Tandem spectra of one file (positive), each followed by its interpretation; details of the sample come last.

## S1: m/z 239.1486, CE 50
- [73.296,185]
- [73.898,169]
- [89.060,999] C4H9O2+ loss of C6H14O4
- [105.298,160]
- [141.317,185]
- [156.927,193]
Call: Ion C10H23O6+, likely [M+H]+ of C10H22O6; structure open. RT 401 s.
Ranked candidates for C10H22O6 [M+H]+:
- pentaethylene glycol, OCCOCCOCCOCCOCCO: 48%
- not listed: 52%

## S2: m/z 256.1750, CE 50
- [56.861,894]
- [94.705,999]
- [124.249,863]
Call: Composition C10H26NO6+; not identified further. This ion alone may not settle the call. Some main peaks are unassigned, so the spectrum may be mixed. RT 402 s.

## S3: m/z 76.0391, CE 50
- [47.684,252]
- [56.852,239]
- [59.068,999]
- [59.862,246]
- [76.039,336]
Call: Tentative composition C2H6NO2+. A better scan would help confirm this. RT 402 s.

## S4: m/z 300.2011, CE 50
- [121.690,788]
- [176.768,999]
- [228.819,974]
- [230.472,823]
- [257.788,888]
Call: Composition C12H30NO7+; not identified further. A better scan would help confirm this. Some main peaks are unassigned, so the spectrum may be mixed. RT 402 s.

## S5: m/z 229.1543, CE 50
- [58.065,80] C3H8N+ loss of C8H13NO3
- [59.073,26]
- [60.081,92] C3H10N+ loss of C8H11NO3
- [68.049,18]
- [70.065,508] C4H8N+ loss of C7H13NO3
- [114.055,64] C5H8NO2+ loss of C6H13NO
- [114.091,27] C6H12NO+ loss of C5H9NO2
- [124.075,45] C7H10NO+ loss of C4H11NO2
- [142.086,391] C7H12NO2+ loss of C4H9NO
- [229.155,999] precursor
Call: [M]+ of C11H21N2O3; best candidate, uncertain: Tmap, CC(C(=O)N1CCCC1C(=O)[O-])[N+](C)(C)C. RT 402 s.
Ranked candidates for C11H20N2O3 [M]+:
- Tmap, CC(C(=O)N1CCCC1C(=O)[O-])[N+](C)(C)C: 70%
- not listed: 30%

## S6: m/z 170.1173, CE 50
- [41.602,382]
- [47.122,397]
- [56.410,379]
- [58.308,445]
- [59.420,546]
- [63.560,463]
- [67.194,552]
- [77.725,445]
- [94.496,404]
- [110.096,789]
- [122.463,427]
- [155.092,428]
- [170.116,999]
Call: Composition C9H16NO2+; not identified further. A better scan would help confirm this. Some main peaks are unassigned, so the spectrum may be mixed. RT 402 s.

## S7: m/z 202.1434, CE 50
- [80.049,723] C5H6N+ loss of C5H14O3
- [123.011,464]
- [202.144,999] precursor
Call: Tentative composition C10H20NO3+. The spectrum may be mixed. RT 403 s.

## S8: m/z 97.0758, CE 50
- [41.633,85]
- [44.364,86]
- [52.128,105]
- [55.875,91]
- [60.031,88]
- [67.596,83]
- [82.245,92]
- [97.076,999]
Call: Composition C5H9N2+; not identified further. A better scan would help confirm this. RT 403 s.

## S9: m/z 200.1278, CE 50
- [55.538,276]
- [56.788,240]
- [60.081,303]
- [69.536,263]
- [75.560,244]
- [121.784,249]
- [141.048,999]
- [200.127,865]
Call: Tentative composition C10H18NO3+. A better scan would help confirm this. Some main peaks are unassigned, so the spectrum may be mixed. RT 403 s.

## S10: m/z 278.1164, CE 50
- [56.050,135] C3H6N+
- [60.081,999] C3H10N+
- [82.029,243] C4H4NO+ loss of C6H16N2O3S
- [100.039,199] C4H6NO2+ loss of C6H14N2O2S
- [110.024,148] C5H4NO2+ loss of C5H16N2O2S
- [128.034,176] C5H6NO3+ loss of C5H14N2OS
- [141.012,144] C5H5N2OS+ loss of C5H15NO3
- [187.017,194]
- [246.092,186]
Call: Tentative composition C10H20N3O4S+. A better scan would help confirm this. RT 403 s.

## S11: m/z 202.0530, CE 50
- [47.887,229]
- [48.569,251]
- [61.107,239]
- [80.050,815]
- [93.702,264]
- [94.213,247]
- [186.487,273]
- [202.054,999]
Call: Composition C8H12NO3S+; not identified further. A better scan would help confirm this. RT 403 s.

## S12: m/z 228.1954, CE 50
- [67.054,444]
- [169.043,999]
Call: Composition C13H26NO2+; not identified further. A better scan would help confirm this. The spectrum may be mixed. RT 403 s.

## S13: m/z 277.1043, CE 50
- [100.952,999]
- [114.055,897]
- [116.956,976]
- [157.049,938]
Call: Composition C10H22KO6+; not identified further. This ion alone may not settle the call. Some main peaks are unassigned, so the spectrum may be mixed. RT 404 s.

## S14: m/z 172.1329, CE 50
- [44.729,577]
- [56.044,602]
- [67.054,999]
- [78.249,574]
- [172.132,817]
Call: Composition C9H18NO2+; not identified further. A better scan would help confirm this. RT 404 s.

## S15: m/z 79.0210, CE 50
- [41.657,63]
- [43.176,65]
- [49.137,62]
- [61.011,112] C2H5S+ loss of H2O
- [63.998,218]
- [79.021,999] precursor
Call: [M+H]+ of C2H6OS: Dimethyl sulfoxide, C[S+](C)[O-]. RT 404 s.
Ranked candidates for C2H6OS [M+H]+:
- Dimethyl sulfoxide, C[S+](C)[O-]: 90%
- not listed: 10%

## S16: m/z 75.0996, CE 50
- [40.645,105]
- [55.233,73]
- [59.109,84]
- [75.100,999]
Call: Composition C4H12N+; not identified further. What was isolated is the M+1 isotope of that ion. RT 404 s.

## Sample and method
Organism or sample type: Homo sapiens (uninfected)
Instrument: Thermo Orbitrap Exploris 240
Sample: time: 8 h; material: red blood cells; dose: 41 µM; health: uninfected; chromatography: HILIC; Atlantis Premier BEH Z-HILIC (100 x 2.1mm, 1.7um)
Data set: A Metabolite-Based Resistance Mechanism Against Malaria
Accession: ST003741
